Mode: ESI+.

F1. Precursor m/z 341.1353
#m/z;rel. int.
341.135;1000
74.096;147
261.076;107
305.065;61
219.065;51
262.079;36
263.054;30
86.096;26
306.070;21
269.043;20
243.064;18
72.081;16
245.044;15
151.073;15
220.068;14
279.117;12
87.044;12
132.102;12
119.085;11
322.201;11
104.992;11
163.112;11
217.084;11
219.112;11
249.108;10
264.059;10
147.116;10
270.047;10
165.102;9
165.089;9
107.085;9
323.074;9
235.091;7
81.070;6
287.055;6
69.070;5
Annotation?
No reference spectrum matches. Formula: undetermined. Fragments with one fitting formula: 163.112 C11H15O+, 147.116 C11H15+, 132.102 C6H14NO2+, 119.085 C9H11+, 87.044 C4H7O2+, 86.096 C5H12N+, 74.096 C4H12N+, 72.081 C4H10N+. Commonly read as 86.096 (leucine or isoleucine immonium), though other structures fit. RT 219 s.

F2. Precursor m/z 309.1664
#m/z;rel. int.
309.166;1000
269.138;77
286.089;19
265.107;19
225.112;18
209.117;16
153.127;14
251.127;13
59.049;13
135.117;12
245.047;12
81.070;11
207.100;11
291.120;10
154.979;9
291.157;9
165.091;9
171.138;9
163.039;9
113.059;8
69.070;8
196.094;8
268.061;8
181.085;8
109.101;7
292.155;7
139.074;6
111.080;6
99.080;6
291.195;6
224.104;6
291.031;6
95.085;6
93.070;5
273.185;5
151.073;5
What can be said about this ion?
Tentative composition C15H26NaO5+. This ion alone may not settle the call. RT 216 s.

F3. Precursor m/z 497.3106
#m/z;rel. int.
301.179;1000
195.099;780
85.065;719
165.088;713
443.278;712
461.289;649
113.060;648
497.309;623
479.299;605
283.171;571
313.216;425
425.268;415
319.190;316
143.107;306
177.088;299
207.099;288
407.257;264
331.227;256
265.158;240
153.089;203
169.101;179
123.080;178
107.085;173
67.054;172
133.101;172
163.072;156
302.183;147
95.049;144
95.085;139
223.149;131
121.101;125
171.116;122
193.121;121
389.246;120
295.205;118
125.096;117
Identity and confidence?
Assigned ions: 479.299 C27H43O7+, 461.289 C27H41O6+, 443.278 C27H39O5+, 425.268 C27H37O4+, 113.060 C6H9O2+, 85.065 C5H9O+. Likely formula C27H44O8 ([M+H]+, ion C27H45O8+). (p = 0.82). RT 228 s.

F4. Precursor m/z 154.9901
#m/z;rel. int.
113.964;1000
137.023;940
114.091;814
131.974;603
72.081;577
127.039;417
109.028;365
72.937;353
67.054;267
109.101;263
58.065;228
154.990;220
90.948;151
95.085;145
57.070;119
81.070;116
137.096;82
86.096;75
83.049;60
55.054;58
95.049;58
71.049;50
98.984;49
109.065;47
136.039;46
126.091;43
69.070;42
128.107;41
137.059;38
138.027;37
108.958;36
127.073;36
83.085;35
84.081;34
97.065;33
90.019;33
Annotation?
Probably not a sample metabolite as such: iron adduct ion, FeC4H7N2O+. (p = 0.93). RT 221 s.

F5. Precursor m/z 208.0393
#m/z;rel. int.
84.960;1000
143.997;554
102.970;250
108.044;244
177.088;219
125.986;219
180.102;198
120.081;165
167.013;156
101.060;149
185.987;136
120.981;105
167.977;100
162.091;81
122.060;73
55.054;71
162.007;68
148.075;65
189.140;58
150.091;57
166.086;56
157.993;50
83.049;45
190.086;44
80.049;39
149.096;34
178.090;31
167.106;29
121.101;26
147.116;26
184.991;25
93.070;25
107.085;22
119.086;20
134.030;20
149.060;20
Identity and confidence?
Probably not a sample metabolite as such: calcium adduct ion, CaC7H10N3O2+. (p = 0.63). RT 227 s.

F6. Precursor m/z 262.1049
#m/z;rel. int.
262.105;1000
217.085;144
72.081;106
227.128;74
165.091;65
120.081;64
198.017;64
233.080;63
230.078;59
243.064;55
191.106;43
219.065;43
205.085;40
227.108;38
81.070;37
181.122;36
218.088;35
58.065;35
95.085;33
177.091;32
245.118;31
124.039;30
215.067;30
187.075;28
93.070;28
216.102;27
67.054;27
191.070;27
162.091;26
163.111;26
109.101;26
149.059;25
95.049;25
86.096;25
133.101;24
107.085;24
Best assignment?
Tentative composition C12H17NNaO4+. This scan alone may not settle the call. (p = 0.73). RT 224 s.
Chance of each structure for C12H17NO4 [M+Na]+: Dihydroisoflavipucine, Cc1cc2c(c(=O)[nH]1)OC(C(O)CC(C)C)O2 12%; none of these 88%

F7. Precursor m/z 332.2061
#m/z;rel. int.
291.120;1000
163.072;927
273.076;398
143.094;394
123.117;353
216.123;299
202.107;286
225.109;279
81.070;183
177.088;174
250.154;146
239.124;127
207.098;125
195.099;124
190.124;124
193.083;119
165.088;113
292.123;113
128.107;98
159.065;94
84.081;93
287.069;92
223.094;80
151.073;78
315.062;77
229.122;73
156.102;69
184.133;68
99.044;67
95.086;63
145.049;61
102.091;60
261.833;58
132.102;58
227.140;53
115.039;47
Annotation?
Tentative composition C16H30NO6+. This ion alone may not settle the call. RT 220 s.

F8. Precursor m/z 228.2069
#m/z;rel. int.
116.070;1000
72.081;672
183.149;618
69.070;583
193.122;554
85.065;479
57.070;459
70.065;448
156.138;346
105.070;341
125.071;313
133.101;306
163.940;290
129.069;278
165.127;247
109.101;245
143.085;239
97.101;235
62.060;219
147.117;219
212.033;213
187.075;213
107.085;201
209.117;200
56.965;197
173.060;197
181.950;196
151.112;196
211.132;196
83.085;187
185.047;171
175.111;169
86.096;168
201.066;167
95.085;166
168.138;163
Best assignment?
Tentative composition C12H26N3O+. This scan alone may not settle the call. (p = 0.85). RT 224 s.

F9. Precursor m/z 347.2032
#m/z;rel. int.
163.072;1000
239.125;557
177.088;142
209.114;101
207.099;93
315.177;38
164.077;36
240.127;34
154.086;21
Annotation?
[M+H]+ of C13H26N6O5; best candidate, uncertain: COCNc1nc(N(COC)COC)nc(N(COC)COC)n1. Likely class: Triazines. (p = 0.69). RT 227 s.
Chance of each structure for C13H26N6O5 [M+H]+: COCNc1nc(N(COC)COC)nc(N(COC)COC)n1 69%; none of these 31%

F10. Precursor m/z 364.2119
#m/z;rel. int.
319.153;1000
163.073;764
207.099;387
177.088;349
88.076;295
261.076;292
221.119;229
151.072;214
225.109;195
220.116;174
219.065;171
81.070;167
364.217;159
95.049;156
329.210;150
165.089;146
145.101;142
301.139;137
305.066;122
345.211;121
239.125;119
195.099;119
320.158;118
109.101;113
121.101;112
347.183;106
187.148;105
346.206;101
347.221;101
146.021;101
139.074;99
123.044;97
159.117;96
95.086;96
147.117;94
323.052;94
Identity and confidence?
Tentative composition C20H30NO5+. RT 220 s.

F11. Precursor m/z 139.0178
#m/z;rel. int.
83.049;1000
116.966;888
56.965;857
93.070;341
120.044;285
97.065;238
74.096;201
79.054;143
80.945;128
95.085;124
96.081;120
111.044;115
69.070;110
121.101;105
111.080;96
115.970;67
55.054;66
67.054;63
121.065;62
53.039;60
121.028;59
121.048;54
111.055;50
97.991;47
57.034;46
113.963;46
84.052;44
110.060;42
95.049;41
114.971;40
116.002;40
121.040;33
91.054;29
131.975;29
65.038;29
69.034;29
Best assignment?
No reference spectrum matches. Formula: undetermined. Fragments with one fitting formula: 55.054 C4H7+. RT 225 s.

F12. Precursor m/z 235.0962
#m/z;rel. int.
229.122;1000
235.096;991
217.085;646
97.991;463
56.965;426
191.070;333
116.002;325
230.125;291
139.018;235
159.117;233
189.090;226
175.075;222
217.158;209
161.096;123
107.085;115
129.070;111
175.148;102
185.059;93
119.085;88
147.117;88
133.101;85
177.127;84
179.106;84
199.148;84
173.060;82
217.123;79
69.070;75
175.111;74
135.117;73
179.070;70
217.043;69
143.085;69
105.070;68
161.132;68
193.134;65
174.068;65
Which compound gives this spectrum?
The ion is C13H15O4+. RT 220 s.

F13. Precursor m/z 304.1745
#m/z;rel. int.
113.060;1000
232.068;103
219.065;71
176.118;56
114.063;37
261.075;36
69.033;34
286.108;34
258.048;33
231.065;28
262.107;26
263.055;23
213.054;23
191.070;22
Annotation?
[M+NH4]+ of C14H22O6; best candidate, uncertain: C=C(C)C(=O)OCCOCCOCCOC(=O)C(=C)C. Likely class: Carboxylic acids and derivatives. (p = 0.64). RT 219 s.
Chance of each structure for C14H22O6 [M+NH4]+: C=C(C)C(=O)OCCOCCOCCOC(=O)C(=C)C 64%; CC=CC(=O)OCCOCCOCCOC(=O)C=CC 3%; none of these 33%

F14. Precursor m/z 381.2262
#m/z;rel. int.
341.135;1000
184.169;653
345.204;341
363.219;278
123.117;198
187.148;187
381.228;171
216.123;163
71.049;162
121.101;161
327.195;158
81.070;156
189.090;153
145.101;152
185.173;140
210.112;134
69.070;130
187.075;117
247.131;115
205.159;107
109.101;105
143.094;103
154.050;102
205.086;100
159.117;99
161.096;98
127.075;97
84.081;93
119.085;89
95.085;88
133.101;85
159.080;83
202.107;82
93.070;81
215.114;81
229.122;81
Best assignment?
Tentative composition C21H33O6+. RT 223 s.

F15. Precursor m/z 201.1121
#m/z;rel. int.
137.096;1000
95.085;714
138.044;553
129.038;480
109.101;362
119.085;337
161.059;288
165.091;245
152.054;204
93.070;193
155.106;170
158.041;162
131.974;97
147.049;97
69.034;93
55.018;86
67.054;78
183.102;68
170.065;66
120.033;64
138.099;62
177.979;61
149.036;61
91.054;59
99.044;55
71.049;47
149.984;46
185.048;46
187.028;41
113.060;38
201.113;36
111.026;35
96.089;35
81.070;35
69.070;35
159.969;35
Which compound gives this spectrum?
Fragment formulas: 137.096 C9H13O+, 109.101 C8H13+, 95.085 C7H11+. Likely formula C10H16O4 ([M+H]+, ion C10H17O4+). (p = 0.83). RT 228 s.

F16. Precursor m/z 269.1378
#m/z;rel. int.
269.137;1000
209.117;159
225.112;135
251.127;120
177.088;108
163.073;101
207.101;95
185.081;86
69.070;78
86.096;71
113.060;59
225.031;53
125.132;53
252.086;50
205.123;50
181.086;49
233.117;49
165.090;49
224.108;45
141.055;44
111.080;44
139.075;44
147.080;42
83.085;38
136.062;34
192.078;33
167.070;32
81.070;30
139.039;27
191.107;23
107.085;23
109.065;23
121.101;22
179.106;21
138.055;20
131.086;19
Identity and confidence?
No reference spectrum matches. Formula: undetermined. Precursor loses H2O to 251.127, 2 H2O to 233.117, C2H4O2 to 209.117, CH2O2 + H2O to 205.123. Fragments with one fitting formula: 141.055 C7H9O3+, 139.075 C8H11O2+, 125.132 C9H17+, 113.060 C6H9O2+, 111.080 C7H11O+, 86.096 C5H12N+, 83.085 C6H11+, 69.070 C5H9+. Commonly read as 86.096 (leucine or isoleucine immonium), though other structures fit. RT 227 s.

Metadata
Sample origin: Alternaria
Acquired on: Q Exactive
Run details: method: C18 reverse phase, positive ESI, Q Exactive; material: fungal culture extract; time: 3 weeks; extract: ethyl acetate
Study: Chemical and Genetic Fungal Diversity
Accession: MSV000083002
